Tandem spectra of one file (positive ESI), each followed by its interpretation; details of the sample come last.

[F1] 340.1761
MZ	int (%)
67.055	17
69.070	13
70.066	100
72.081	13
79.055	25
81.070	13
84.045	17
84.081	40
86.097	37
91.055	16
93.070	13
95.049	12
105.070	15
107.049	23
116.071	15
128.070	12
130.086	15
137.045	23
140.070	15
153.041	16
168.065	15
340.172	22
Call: Formula candidates: C17H26NO6+ (score 0.61, explains 96%). Under C17H26NO6+: peaks explained: 168.065 C8H10NO3+, 137.045 C4H9O5+, 107.049 C7H7O+, 105.070 C8H9+, 95.049 C6H7O+, 93.070 C7H9+, 91.055 C7H7+, 81.070 C6H9+, 79.055 C6H7+, 69.070 C5H9+, 67.055 C5H7+. tR 2.3 min.

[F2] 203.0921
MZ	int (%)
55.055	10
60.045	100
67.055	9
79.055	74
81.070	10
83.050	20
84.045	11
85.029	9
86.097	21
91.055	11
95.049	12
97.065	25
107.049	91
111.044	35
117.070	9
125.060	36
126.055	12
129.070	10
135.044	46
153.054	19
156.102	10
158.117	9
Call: Formula candidates: C10H11N4O+ (score 0.18, explains 65%). By mass alone: 97.065 C6H9O+, 95.049 C6H7O+, 85.029 C4H5O2+, 84.045 C4H6NO+, 83.050 C5H7O+, 81.070 C6H9+, 79.055 C6H7+, 67.055 C5H7+, 60.045 C2H6NO+, 55.055 C4H7+. tR 2.3 min.

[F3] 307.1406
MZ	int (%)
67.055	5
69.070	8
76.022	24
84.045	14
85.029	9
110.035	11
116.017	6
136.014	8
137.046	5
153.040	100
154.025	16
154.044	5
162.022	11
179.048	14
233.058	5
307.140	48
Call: By mass alone: 110.035 C4H4N3O+, 85.029 C4H5O2+, 84.045 C4H6NO+, 69.070 C5H9+, 67.055 C5H7+. tR 2.3 min.

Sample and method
Organism or sample type: Mus musculus
Instrument: Q Exactive Plus
Study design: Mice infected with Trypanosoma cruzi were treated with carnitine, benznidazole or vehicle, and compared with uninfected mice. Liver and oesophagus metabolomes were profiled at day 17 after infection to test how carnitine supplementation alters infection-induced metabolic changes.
Health: acute Chagas disease
Treatment: infected, benznidazole
Time: 17 days after infection
Strain: C3H/HeJ
Method: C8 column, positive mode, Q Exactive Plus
Material: liver
Data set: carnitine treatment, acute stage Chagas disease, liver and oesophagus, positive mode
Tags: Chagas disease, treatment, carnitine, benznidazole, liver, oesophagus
